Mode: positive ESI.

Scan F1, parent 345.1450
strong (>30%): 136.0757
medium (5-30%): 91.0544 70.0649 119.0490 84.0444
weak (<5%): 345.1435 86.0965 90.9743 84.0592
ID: Likely Tyr-Tyr, NC(Cc1ccc(O)cc1)C(=O)NC(Cc1ccc(O)cc1)C(=O)O or a close isomer (C18H20N2O5, [M+H]+). Class: Carboxylic acids and derivatives. RT 2.7 min.
Peaks: 70.0649 C4H8N+; 84.0444 C4H6NO+; 91.0544 C7H7+; 119.0490 C8H7O+; 136.0757 C8H10NO+; 345.1435 precursor
Candidates for C18H20N2O5 [M+H]+, with the chance of each: Tyr-Tyr, NC(Cc1ccc(O)cc1)C(=O)NC(Cc1ccc(O)cc1)C(=O)O: 0.83; other: 0.17

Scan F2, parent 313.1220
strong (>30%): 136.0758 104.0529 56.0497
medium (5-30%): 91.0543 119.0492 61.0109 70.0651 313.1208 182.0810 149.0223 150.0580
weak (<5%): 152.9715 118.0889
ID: Tentatively Tyr-Met, CSCCC(NC(=O)C(N)Cc1ccc(O)cc1)C(=O)O or a related isomer (C14H20N2O4S, [M+H]+). Class: Carboxylic acids and derivatives. RT 2.8 min.
Peaks: 56.0497 C3H6N+; 61.0109 C2H5S+; 70.0651 C4H8N+; 91.0543 C7H7+; 104.0529 C4H10NS+; 119.0492 C8H7O+ loss of C6H14N2O3S; 136.0758 C8H10NO+ loss of C6H11NO3S; 150.0580 C5H12NO2S+ loss of C9H9NO2; 182.0810 C9H12NO3+ loss of C5H9NOS; 313.1208 precursor
Candidates for C14H20N2O4S [M+H]+, with the chance of each: Tyr-Met, CSCCC(NC(=O)C(N)Cc1ccc(O)cc1)C(=O)O: 0.70; Methionyl-tyrosine, CSCCC(N)C(=O)NC(Cc1ccc(O)cc1)C(=O)O: 0.04; other: 0.26

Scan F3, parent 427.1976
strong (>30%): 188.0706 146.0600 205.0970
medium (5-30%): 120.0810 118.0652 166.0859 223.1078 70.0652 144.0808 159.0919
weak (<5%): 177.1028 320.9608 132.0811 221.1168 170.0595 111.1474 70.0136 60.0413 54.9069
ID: Tentative composition C22H27N4O5+. This ion alone may not settle the call. RT 2.8 min.
Peaks: 70.0652 C4H8N+; 118.0652 C8H8N+; 120.0810 C8H10N+; 144.0808 C10H10N+; 146.0600 C9H8NO+; 159.0919 C10H11N2+; 166.0859 C9H12NO2+; 188.0706 C11H10NO2+; 205.0970 C11H13N2O2+; 223.1078 C11H15N2O3+

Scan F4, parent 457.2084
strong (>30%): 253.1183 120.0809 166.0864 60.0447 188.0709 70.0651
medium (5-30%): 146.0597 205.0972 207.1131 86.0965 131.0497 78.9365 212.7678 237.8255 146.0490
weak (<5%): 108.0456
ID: Likely formula C23H28N4O6 ([M+H]+, ion C23H29N4O6+). RT 2.8 min.
Peaks: 60.0447 C2H6NO+; 70.0651 C4H8N+; 86.0965 C5H12N+; 120.0809 C8H10N+; 131.0497 C9H7O+; 146.0597 C9H8NO+; 166.0864 C9H12NO2+; 188.0709 C11H10NO2+; 205.0972 C11H13N2O2+; 207.1131 C11H15N2O2+; 253.1183 C12H17N2O4+

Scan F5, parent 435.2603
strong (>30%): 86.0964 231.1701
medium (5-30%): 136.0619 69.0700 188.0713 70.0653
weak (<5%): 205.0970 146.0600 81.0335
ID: Tentative composition C22H35N4O5+. This spectrum alone may not be enough to confirm it. RT 2.9 min.
Peaks: 69.0700 C5H9+; 70.0653 C4H8N+; 86.0964 C5H12N+; 188.0713 C11H10NO2+; 231.1701 C11H23N2O3+

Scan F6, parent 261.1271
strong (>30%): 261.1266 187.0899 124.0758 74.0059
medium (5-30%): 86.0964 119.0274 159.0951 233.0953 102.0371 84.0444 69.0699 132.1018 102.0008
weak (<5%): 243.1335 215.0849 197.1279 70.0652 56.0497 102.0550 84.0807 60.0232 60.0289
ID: Tentative composition C11H21N2O3S+. This spectrum alone may not be enough to confirm it. RT 3.0 min.
Peaks: 56.0497 C3H6N+; 69.0699 C5H9+ loss of C6H12N2O3S; 70.0652 C4H8N+ loss of C7H13NO3S; 74.0059 C2H4NS+ loss of C9H17NO3; 84.0444 C4H6NO+ loss of C7H15NO2S; 84.0807 C5H10N+ loss of C6H11NO3S; 86.0964 C5H12N+ loss of C6H9NO3S; 102.0008 C3H4NOS+ loss of C8H17NO2; 102.0371 C4H8NS+ loss of C7H13NO3; 102.0550 C4H8NO2+ loss of C7H13NOS; 119.0274 C3H7N2OS+ loss of C8H14O2; 124.0758 C7H10NO+ loss of C4H11NO2S; 132.1018 C6H14NO2+ loss of C5H7NOS; 159.0951 C7H15N2S+ loss of C4H6O3; 187.0899 C8H15N2OS+ loss of C3H6O2; 197.1279 C10H17N2O2+ loss of CH4OS; 215.0849 C9H15N2O2S+ loss of C2H6O; 233.0953 C9H17N2O3S+ loss of C2H4; 261.1266 precursor

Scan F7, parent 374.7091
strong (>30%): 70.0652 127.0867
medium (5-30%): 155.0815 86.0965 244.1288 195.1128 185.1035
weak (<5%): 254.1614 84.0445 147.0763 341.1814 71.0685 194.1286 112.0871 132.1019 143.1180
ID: Small ions: 155.0815 C7H11N2O2+, 127.0867 C6H11N2O+, 86.0965 C5H12N+, 70.0652 C4H8N+. RT 3.1 min.

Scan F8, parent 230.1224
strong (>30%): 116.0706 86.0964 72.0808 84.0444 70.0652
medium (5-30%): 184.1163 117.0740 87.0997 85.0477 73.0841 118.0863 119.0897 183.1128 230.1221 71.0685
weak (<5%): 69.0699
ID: Likely formula C10H16N2O4 ([M+H]+, ion C10H17N2O4+). Class: Carboxylic acids and derivatives. What was isolated is the M+1 isotope of that ion. RT 3.2 min.

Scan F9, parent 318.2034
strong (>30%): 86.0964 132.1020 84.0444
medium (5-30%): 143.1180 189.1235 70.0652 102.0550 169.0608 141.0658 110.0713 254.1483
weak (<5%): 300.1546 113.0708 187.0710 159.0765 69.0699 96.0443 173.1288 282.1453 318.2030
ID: Small ions: 143.1180 C7H15N2O+, 141.0658 C6H9N2O2+, 132.1020 C6H14NO2+, 110.0713 C5H8N3+, 102.0550 C4H8NO2+, 86.0964 C5H12N+, 84.0444 C4H6NO+, 70.0652 C4H8N+. RT 3.2 min.

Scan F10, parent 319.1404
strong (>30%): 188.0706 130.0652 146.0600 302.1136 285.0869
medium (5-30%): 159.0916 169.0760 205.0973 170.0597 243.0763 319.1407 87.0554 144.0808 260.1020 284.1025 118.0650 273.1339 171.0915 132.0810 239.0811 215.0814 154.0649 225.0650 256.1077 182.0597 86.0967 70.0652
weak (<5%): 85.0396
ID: Likely Asn-Trp, NC(=O)CC(N)C(=O)NC(Cc1c[nH]c2ccccc12)C(=O)O or a close isomer (C15H18N4O4, [M+H]+). Class: Carboxylic acids and derivatives. RT 3.3 min.
Peaks: 70.0652 C4H8N+; 85.0396 C3H5N2O+; 86.0967 C5H12N+; 87.0554 C3H7N2O+; 118.0650 C8H8N+; 130.0652 C9H8N+ loss of C6H11N3O4; 132.0810 C9H10N+ loss of C6H9N3O4; 144.0808 C10H10N+ loss of C5H9N3O4; 146.0600 C9H8NO+ loss of C6H11N3O3; 154.0649 C11H8N+ loss of C4H11N3O4; 159.0916 C10H11N2+ loss of C5H8N2O4; 169.0760 C11H9N2+ loss of C4H10N2O4; 170.0597 C11H8NO+ loss of C4H11N3O3; 171.0915 C11H11N2+ loss of C4H8N2O4; 182.0597 C12H8NO+ loss of C3H11N3O3; 188.0706 C11H10NO2+ loss of C4H9N3O2; 205.0973 C11H13N2O2+ loss of C4H6N2O2; 215.0814 C12H11N2O2+ loss of C3H8N2O2; 225.0650 C13H9N2O2+ loss of C2H10N2O2; 239.0811 C14H11N2O2+ loss of CH8N2O2; 243.0763 C13H11N2O3+ loss of C2H8N2O; 256.1077 C14H14N3O2+ loss of CH5NO2; 260.1020 C13H14N3O3+ loss of C2H5NO; 273.1339 C14H17N4O2+ loss of CH2O2; 284.1025 C15H14N3O3+ loss of H2O + NH3; 302.1136 C15H16N3O4+ loss of NH3; 319.1407 precursor
Candidates for C15H18N4O4 [M+H]+, with the chance of each: Asn-Trp, NC(=O)CC(N)C(=O)NC(Cc1c[nH]c2ccccc12)C(=O)O: 0.72; other: 0.28

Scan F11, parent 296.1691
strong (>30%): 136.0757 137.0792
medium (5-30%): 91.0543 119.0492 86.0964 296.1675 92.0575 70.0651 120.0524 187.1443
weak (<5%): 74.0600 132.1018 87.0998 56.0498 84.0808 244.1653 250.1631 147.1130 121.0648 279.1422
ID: Likely H-Tyr-Leu-OH, CC(C)CC(NC(=O)C(N)Cc1ccc(O)cc1)C(=O)O or a close isomer (C15H22N2O4, [M+H]+). Class: Carboxylic acids and derivatives. What was isolated is the M+1 isotope of that ion. RT 3.3 min.

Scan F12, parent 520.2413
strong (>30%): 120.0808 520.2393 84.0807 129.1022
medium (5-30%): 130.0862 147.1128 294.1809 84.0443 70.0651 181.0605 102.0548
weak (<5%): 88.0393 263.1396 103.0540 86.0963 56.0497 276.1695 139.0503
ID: Tentative composition C24H34N5O8+. RT 3.3 min.
Peaks: 70.0651 C4H8N+; 84.0443 C4H6NO+; 84.0807 C5H10N+; 88.0393 C3H6NO2+; 102.0548 C4H8NO2+; 120.0808 C8H10N+; 129.1022 C6H13N2O+; 130.0862 C6H12NO2+; 147.1128 C6H15N2O2+; 181.0605 C8H9N2O3+; 294.1809 C15H24N3O3+; 520.2393 precursor
Candidates for C24H35N5O9 [M+H-H2O]+, with the chance of each: NCCCCC(NC(=O)C(Cc1ccccc1)NC(=O)C(CC(=O)O)NC(=O)C(N)CCC(=O)O)C(=O)O (in silico): 0.18; other: 0.82

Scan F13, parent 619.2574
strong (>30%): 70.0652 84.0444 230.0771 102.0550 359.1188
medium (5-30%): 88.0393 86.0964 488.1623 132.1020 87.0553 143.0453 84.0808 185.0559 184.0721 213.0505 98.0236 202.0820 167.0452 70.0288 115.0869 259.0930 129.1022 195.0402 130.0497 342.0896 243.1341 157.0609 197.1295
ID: Tentative composition C24H39N6O13+. This ion alone may not settle the call. RT 3.4 min.
Peaks: 70.0288 C3H4NO+; 70.0652 C4H8N+; 84.0444 C4H6NO+; 84.0808 C5H10N+; 86.0964 C5H12N+; 87.0553 C3H7N2O+; 88.0393 C3H6NO2+; 98.0236 C4H4NO2+; 102.0550 C4H8NO2+; 115.0869 C5H11N2O+; 129.1022 C6H13N2O+; 130.0497 C5H8NO3+; 132.1020 C6H14NO2+; 143.0453 C5H7N2O3+; 157.0609 C6H9N2O3+; 167.0452 C7H7N2O3+; 184.0721 C7H10N3O3+; 185.0559 C7H9N2O4+; 195.0402 C8H7N2O4+; 202.0820 C7H12N3O4+; 213.0505 C8H9N2O5+; 230.0771 C8H12N3O5+; 243.1341 C11H19N2O4+; 342.0896 C8H16N5O10+; 488.1623 C18H26N5O11+ loss of C6H13NO2

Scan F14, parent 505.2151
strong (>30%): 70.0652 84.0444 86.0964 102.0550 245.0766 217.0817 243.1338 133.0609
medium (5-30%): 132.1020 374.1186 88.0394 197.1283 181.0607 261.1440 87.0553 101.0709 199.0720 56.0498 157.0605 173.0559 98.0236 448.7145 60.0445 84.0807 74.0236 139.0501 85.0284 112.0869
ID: Small ions: 173.0559 C6H9N2O4+, 157.0605 C6H9N2O3+, 139.0501 C6H7N2O2+, 132.1020 C6H14NO2+, 112.0869 C5H10N3+, 102.0550 C4H8NO2+, 101.0709 C4H9N2O+, 98.0236 C4H4NO2+, 88.0394 C3H6NO2+, 87.0553 C3H7N2O+, 86.0964 C5H12N+, 85.0284 C4H5O2+, 84.0807 C5H10N+, 84.0444 C4H6NO+, 74.0236 C2H4NO2+, 70.0652 C4H8N+, 60.0445 C2H6NO+, 56.0498 C3H6N+. RT 3.4 min.

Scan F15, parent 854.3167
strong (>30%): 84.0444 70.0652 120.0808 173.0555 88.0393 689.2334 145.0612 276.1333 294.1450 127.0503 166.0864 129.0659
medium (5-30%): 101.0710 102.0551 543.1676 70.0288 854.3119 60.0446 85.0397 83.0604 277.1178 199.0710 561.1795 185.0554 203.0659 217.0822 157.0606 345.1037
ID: Likely formula C34H47N9O17 ([M+H]+, ion C34H48N9O17+). RT 3.4 min.
Peaks: 60.0446 C2H6NO+; 70.0288 C3H4NO+; 70.0652 C4H8N+; 83.0604 C4H7N2+; 84.0444 C4H6NO+; 85.0397 C3H5N2O+; 88.0393 C3H6NO2+; 101.0710 C4H9N2O+; 102.0551 C4H8NO2+; 120.0808 C8H10N+; 127.0503 C5H7N2O2+; 129.0659 C5H9N2O2+; 145.0612 C5H9N2O3+; 157.0606 C6H9N2O3+; 166.0864 C9H12NO2+; 173.0555 C6H9N2O4+; 185.0554 C7H9N2O4+; 199.0710 C8H11N2O4+; 203.0659 C7H11N2O5+; 217.0822 C8H13N2O5+; 277.1178 C14H17N2O4+; 294.1450 C14H20N3O4+; 689.2334 C32H33N8O10+ loss of C2H15NO7; 854.3119 precursor

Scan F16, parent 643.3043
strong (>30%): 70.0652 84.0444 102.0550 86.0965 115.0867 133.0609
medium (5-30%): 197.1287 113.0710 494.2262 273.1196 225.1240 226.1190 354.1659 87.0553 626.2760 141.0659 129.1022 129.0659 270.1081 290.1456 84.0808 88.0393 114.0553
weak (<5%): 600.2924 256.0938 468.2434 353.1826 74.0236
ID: Small ions: 141.0659 C6H9N2O2+, 129.1022 C6H13N2O+, 129.0659 C5H9N2O2+, 115.0867 C5H11N2O+, 114.0553 C5H8NO2+, 113.0710 C5H9N2O+, 102.0550 C4H8NO2+, 88.0393 C3H6NO2+, 87.0553 C3H7N2O+, 86.0965 C5H12N+, 84.0808 C5H10N+, 84.0444 C4H6NO+, 70.0652 C4H8N+. RT 3.4 min.

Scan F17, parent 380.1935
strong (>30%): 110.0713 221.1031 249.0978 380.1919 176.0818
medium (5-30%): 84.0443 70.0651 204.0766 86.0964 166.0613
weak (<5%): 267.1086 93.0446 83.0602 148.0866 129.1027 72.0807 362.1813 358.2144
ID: Likely formula C17H25N5O5 ([M+H]+, ion C17H26N5O5+). RT 3.5 min.
Peaks: 70.0651 C4H8N+; 84.0443 C4H6NO+; 86.0964 C5H12N+; 110.0713 C5H8N3+; 166.0613 C7H8N3O2+; 176.0818 C9H10N3O+; 204.0766 C10H10N3O2+ loss of C7H16N2O3; 221.1031 C10H13N4O2+ loss of C7H13NO3; 249.0978 C11H13N4O3+ loss of C6H13NO2; 267.1086 C11H15N4O4+ loss of C6H11NO; 380.1919 precursor

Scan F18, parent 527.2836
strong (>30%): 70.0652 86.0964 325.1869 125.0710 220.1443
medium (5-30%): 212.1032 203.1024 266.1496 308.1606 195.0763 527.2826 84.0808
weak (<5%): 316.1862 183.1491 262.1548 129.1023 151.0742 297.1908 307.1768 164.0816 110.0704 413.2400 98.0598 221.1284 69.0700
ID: Tentative composition C23H39N6O8+. RT 3.5 min.
Peaks: 70.0652 C4H8N+; 84.0808 C5H10N+; 86.0964 C5H12N+; 125.0710 C6H9N2O+; 195.0763 C9H11N2O3+; 203.1024 C8H15N2O4+; 212.1032 C9H14N3O3+; 220.1443 C12H18N3O+; 266.1496 C13H20N3O3+; 308.1606 C15H22N3O4+; 316.1862 C14H26N3O5+; 527.2826 precursor

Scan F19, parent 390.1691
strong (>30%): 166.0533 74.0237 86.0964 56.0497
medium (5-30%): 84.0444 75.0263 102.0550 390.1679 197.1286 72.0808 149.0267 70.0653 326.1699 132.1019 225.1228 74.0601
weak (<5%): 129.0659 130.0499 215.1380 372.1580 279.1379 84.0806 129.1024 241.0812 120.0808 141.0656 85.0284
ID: Likely formula C16H27N3O6S ([M+H]+, ion C16H28N3O6S+). Class: Polypeptides. RT 3.5 min.
Peaks: 56.0497 C3H6N+; 70.0653 C4H8N+; 72.0808 C4H10N+; 74.0237 C2H4NO2+; 74.0601 C3H8NO+; 84.0444 C4H6NO+; 86.0964 C5H12N+; 102.0550 C4H8NO2+; 129.0659 C5H9N2O2+; 130.0499 C5H8NO3+; 132.1019 C6H14NO2+; 149.0267 C5H9O3S+; 166.0533 C5H12NO3S+; 197.1286 C10H17N2O2+ loss of C6H11NO4S; 225.1228 C11H17N2O3+ loss of C5H11NO3S; 326.1699 C15H24N3O5+ loss of CH4OS; 390.1679 precursor
Candidates for C16H27N3O6S [M+H]+, with the chance of each: CCC(C)C(NC(=O)C1CCC(=O)N1)C(=O)NC(CCS(C)=O)C(=O)O (in silico): 0.11; CC(C)CC(NC(=O)C1CCC(=O)N1)C(=O)NC(CCS(C)=O)C(=O)O (in silico): 0.03; other: 0.86

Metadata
Organism: Homo sapiens
MS platform: Q Exactive
Treatment: before Trikafta
Clinical group: cystic fibrosis
Title: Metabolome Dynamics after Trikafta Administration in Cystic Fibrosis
